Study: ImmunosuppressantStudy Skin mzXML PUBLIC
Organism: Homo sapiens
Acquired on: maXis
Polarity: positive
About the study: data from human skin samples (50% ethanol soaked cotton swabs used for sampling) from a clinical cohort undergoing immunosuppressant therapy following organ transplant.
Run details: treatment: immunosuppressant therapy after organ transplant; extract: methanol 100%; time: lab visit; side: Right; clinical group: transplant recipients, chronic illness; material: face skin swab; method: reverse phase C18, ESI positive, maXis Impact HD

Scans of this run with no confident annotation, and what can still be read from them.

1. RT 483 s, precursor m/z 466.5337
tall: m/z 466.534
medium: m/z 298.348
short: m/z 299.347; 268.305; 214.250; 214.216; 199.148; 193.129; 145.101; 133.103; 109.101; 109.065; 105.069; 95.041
Ion formula probably C32H68N+.

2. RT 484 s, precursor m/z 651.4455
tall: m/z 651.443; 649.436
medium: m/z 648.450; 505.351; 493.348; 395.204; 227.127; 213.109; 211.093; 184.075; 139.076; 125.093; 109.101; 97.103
Low-mass fragments fit 109.101 C8H13+.

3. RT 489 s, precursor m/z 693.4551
tall: m/z 693.456 [C37H66NaO10+ precursor]; 505.349 [C28H50NaO6+ (C9H16O4 lost)]
medium: m/z 691.472; 690.463; 679.477; 509.386 [C30H53O6+ (C7H13NaO4 lost)]; 483.365; 437.215 [C21H34NaO8+]; 415.236; 227.127 [C12H19O4+]; 211.094 [C9H16NaO4+]; 189.112 [C9H17O4+]; 171.103; 153.091 [C9H13O2+]
Ion formula probably C37H66NaO10+.

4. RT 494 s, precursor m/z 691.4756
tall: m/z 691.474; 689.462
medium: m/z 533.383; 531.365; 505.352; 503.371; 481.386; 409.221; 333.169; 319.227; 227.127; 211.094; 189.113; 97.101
Low-mass fragments fit 97.101 C7H13+.

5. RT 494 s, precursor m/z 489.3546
tall: m/z 233.115 [C12H18NaO3+]
medium: m/z 489.354 [C28H50NaO5+ precursor]; 251.125 [C12H20NaO4+]; 235.130 [C12H20NaO3+]; 234.118
Ion C28H50NaO5+, likely [M+Na]+ of C28H50O5; structure open.

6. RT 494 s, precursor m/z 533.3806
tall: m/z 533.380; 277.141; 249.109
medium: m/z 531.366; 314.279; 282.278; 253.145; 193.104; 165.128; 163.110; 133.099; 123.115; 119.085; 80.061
Low-mass fragments fit 119.085 C9H11+.

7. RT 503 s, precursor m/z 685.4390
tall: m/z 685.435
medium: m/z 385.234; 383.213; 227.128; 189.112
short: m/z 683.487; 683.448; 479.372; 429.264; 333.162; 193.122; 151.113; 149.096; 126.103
Ion formula C42H63NaO4P+; adduct and structure open. Another ion of the same compound would help confirm this.

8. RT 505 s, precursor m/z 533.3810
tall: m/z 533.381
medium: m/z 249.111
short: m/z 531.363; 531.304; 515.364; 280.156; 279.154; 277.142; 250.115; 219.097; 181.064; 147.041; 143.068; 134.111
Ion formula probably C30H54NaO6+. Another ion of the same compound would help confirm this.

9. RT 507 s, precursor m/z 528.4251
tall: m/z 209.117 [C12H17O3+]; 167.107 [C10H15O2+]
medium: m/z 494.391; 493.388 [C30H53O5+ (H2O + NH3 lost)]; 313.273 [C19H37O3+]; 227.129; 210.120; 191.106 [C12H15O2+]; 181.122 [C11H17O2+]; 173.099; 163.112 [C11H15O+]; 149.096 [C10H13O+]; 125.060 [C7H9O2+]; 101.059 [C5H9O2+]
Ion C30H58NO6+, likely [M+NH4]+ of C30H54O6; structure open.

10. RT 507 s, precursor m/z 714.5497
tall: m/z 262.253 [C18H32N+]
medium: m/z 535.489 [C38H63O+ (C2H13NO8 lost)]; 534.487 [C34H64NO3+ (C6H12O6 lost)]; 517.477; 516.476 [C34H62NO2+ (C6H14O7 lost)]; 504.477 [C33H62NO2+]; 280.265 [C18H34NO+]; 272.259 [C16H34NO2+]; 263.256; 250.253 [C17H32N+]; 245.225 [C18H29+]
short: m/z 518.485; 251.254; 227.128 [C12H19O4+]
Tentatively the lipid HexCer 34:2;O3 (C40H75NO9, [M+H]+).

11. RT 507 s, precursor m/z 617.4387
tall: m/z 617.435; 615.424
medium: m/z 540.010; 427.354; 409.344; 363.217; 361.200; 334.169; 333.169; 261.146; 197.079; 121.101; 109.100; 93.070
Low-mass fragments fit 121.101 C9H13+, 93.070 C7H9+. Tentative formulas, best first: C35H62NaO7+ 0.19.

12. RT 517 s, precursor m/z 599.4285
tall: m/z 317.173
medium: m/z 599.425; 345.203 [C19H30NaO4+]; 318.175
short: m/z 319.178; 317.111; 315.157; 167.109; 161.095 [C11H13O+]
Ion formula probably C35H60NaO6+.

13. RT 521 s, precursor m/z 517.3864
tall: m/z 233.115 [C12H18NaO3+]
medium: m/z 517.386 [C30H54NaO5+ precursor]; 235.130 [C12H20NaO3+]; 234.119
short: m/z 251.126
Ion C30H54NaO5+, likely [M+Na]+ of C30H54O5; structure open.

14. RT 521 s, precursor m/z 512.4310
tall: m/z 211.133 [C12H19O3+]; 193.122 [C12H17O2+]; 175.112 [C12H15O+]; 151.112 [C10H15O+]; 147.117 [C11H15+]; 133.100; 113.059 [C6H9O2+]; 105.069 [C8H9+]; 101.059 [C5H9O2+]; 99.045 [C5H7O2+]
medium: m/z 212.137; 165.127 [C11H17O+]; 119.086 [C9H11+]; 85.064 [C5H9O+]
Ion formula probably C30H58NO5+.

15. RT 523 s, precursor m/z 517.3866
tall: m/z 233.115 [C12H18NaO3+]
medium: m/z 517.384 [C30H54NaO5+ precursor]; 235.131 [C12H20NaO3+]; 234.118
short: m/z 261.144
Ion C30H54NaO5+, likely [M+Na]+ of C30H54O5; structure open.

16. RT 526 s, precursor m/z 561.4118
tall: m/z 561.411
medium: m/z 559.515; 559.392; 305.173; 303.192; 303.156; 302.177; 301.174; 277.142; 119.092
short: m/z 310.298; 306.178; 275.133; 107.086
Low-mass fragments fit 107.086 C8H11+.

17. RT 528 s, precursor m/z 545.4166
tall: m/z 545.415 [C32H58NaO5+ precursor]; 261.146 [C14H22NaO3+]
medium: m/z 543.567; 542.566; 289.177 [C16H26NaO3+]; 262.150
Ion formula probably C32H58NaO5+.

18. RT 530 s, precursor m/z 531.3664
tall: m/z 531.364 [C30H52NaO6+ precursor]; 233.115 [C12H18NaO3+]
medium: m/z 529.374; 418.303; 417.301 [C26H41O4+ (C4H11NaO2 lost)]; 394.222; 376.288; 375.290 [C24H39O3+ (C6H13NaO3 lost)]; 291.180 [C14H27O6+]; 261.145 [C14H22NaO3+]; 249.129 [C18H17O+]; 179.185; 179.067 [C8H12NaO3+]; 151.109 [C8H16NaO+]
Ion formula probably C30H52NaO6+.

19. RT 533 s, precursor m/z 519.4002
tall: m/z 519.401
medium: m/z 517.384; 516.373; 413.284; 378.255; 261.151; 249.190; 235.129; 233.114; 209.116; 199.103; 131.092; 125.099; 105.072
Ion formula probably C30H56NaO5+. A better scan would help confirm this.

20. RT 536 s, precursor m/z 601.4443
tall: m/z 601.443 [C37H61O6+ precursor]; 317.173 [C19H25O4+]
medium: m/z 599.428; 347.220 [C21H31O4+]; 345.204 [C21H29O4+]; 319.187; 318.176; 315.157
short: m/z 343.185
Ion formula probably C37H61O6+. A better scan would help confirm this.

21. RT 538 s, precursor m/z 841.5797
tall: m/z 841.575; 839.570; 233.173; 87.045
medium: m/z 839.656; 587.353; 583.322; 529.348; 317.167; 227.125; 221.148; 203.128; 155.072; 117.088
Low-mass fragments fit 87.045 C4H7O2+.

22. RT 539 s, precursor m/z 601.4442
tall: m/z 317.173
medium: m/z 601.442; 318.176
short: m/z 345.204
Ion formula probably C37H61O6+. A better scan would help confirm this.

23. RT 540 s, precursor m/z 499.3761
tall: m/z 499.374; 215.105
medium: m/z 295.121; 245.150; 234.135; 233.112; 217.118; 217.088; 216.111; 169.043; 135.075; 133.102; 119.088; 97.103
Ion formula probably C30H52NaO4+.

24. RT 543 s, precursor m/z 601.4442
tall: m/z 317.173 [C19H25O4+]
medium: m/z 601.443 [C37H61O6+ precursor]; 412.365; 411.362 [C29H47O+ (C8H14O5 lost)]; 318.176; 315.157 [C19H23O4+]
short: m/z 319.185
Ion formula probably C37H61O6+. A better scan would help confirm this.

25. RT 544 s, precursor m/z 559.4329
tall: m/z 275.162 [C15H24NaO3+]
medium: m/z 559.431 [C33H60NaO5+ precursor]; 276.165
short: m/z 557.419; 277.168; 273.144; 261.144; 194.131; 193.120 [C10H18NaO2+]; 175.113
Ion formula probably C33H60NaO5+. A better scan would help confirm this.

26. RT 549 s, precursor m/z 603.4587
tall: m/z 603.455 [C35H64NaO6+ precursor]; 319.188 [C17H28NaO4+]; 317.173
medium: m/z 601.443; 345.203 [C19H30NaO4+]; 321.200; 320.194; 318.177; 231.103
short: m/z 443.353; 347.224; 301.179; 293.174; 119.081
Ion formula probably C35H64NaO6+.
Ranked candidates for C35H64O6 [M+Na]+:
- Longifolicin, CCCCCCCCCCCCCCC(O)C1CCC(C(O)CCC(O)CCCCCCCC2=CC(C)OC2=O)O1 (4%)
- Murisolin, CCCCCCCCCCCCC(O)C1CCC(C(O)CCCCCCCCCCC(O)CC2=CC(C)OC2=O)O1 (4%)
- Corossoline, CCCCCCCCCCCCC(O)C1CCC(C(O)CCCCC(O)CCCCCCCC2=CC(C)OC2=O)O1 (3%)
- none of these (89%)

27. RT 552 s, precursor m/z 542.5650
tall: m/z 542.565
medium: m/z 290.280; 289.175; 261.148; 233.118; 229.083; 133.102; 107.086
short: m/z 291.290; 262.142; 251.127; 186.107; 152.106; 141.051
Low-mass fragments fit 107.086 C8H11+.

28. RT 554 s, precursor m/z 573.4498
tall: m/z 573.449 [C36H61O5+ precursor]; 289.179 [C18H25O3+]; 261.147 [C16H21O3+]
medium: m/z 571.433; 412.371; 411.364 [C29H47O+ (C7H14O4 lost)]; 319.191 [C19H27O4+]; 290.184; 275.159; 263.144 [C19H19O+]; 262.149; 81.069
short: m/z 271.214; 148.129
Ion formula probably C36H61O5+. A better scan would help confirm this.

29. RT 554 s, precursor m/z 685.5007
tall: m/z 685.501 [C40H70NaO7+ precursor]; 402.232; 401.229 [C22H34NaO5+]
medium: m/z 683.484; 431.276 [C24H40NaO5+]; 429.260 [C24H38NaO5+]; 403.245 [C22H36NaO5+]; 399.215 [C22H32NaO5+]
short: m/z 527.409; 433.288; 404.247; 400.217
Ion formula probably C40H70NaO7+.
